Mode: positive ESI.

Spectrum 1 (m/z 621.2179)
85.0290 = 23 = C4H5O2+
97.0285 = 21 = C5H5O2+
127.0390 = 33 = C6H7O3+
137.0597 = 100 = C8H9O2+
151.0754 = 94 = C9H11O2+
175.0754 = 43 = C11H11O2+
187.0752 = 14 = C12H11O2+
189.0911 = 62 = C12H13O2+
201.0904 = 28
219.1012 = 25
284.1033 = 28
285.1106 = 19
337.1433 = 47 = C21H21O4+
355.1543 = 35 = C21H23O5+
Assignment: C30H37O14+; most likely C30H36O14 as [M+H]+. No structure assigned. Class: Lignan glycosides. Confidence 0.88. Observed at 5.6 min.
Structure candidates for C30H36O14 [M+H]+, most likely first: COc1ccc(C2OCC3C(c4ccc(OC5OC(COC(=O)CC(=O)O)C(O)C(O)C5O)c(OC)c4)OCC23)cc1OC (in silico), p=0.18 | other, p=0.82

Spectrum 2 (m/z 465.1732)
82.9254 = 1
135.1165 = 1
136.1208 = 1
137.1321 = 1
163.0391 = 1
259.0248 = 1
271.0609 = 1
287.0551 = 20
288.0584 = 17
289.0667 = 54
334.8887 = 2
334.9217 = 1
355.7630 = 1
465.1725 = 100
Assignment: No confident formula. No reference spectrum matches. Observed at 5.3 min.

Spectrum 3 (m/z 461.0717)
86.0968 = 1
219.0178 = 1
257.0443 = 100 = C14H9O5+
285.0392 = 62 = C15H9O6+
415.2001 = 42
433.2106 = 9
461.0746 = 1 = C21H17O12+ (precursor)
Assignment: Ion formula probably C21H17O12+. Confidence 0.56. Observed at 4.7 min.

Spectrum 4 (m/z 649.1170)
119.0106 = 64 = C5H4NaO2+
163.0385 = 7
185.0206 = 7
196.2377 = 5
203.0322 = 9 = C9H8NaO4+
283.7895 = 5
311.0534 = 17 = C15H12NaO6+
361.0531 = 100 = C15H14NaO9+
391.0819 = 5
409.0872 = 8
427.1022 = 7
541.1083 = 5
541.7312 = 5
577.8798 = 6
Assignment: C30H26NaO15+; most likely C30H26O15 as [M+Na]+. No structure assigned. Class: Flavonoids. Another ion of the same compound would help confirm this. Confidence 0.89. Observed at 5.5 min.

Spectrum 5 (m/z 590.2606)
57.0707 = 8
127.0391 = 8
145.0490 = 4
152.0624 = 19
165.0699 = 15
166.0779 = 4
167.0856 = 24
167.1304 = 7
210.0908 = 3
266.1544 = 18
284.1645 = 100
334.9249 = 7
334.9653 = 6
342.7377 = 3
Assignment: Neutral losses: C12H20O10 to 266.1544. Low-mass fragments fit 57.0707 C4H9+. Candidate ion formulas, none certain: C30H40NO11+, score 0.42. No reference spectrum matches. Observed at 6.2 min.

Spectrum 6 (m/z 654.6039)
60.0452 = 54 = C2H6NO+
119.0855 = 7 = C9H11+
244.2529 = 8
245.2264 = 13 = C18H29+
262.2533 = 63 = C18H32N+
263.2371 = 15 = C18H31O+
280.2637 = 54 = C18H34NO+
298.2747 = 31 = C18H36NO2+
316.2847 = 10 = C18H38NO3+
334.9994 = 14
356.3523 = 10 = C22H46NO2+
618.5804 = 26
636.5908 = 100
654.5978 = 9
Assignment: Ion formula C40H80NO5+; adduct and structure open. Class: Sphingolipids. Confidence 1.00. Observed at 7.5 min.

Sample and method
Species: Chrysanthemum
MS platform: Orbitrap Fusion
Setting: botanical garden, adult live plants
Material: leaf
Title: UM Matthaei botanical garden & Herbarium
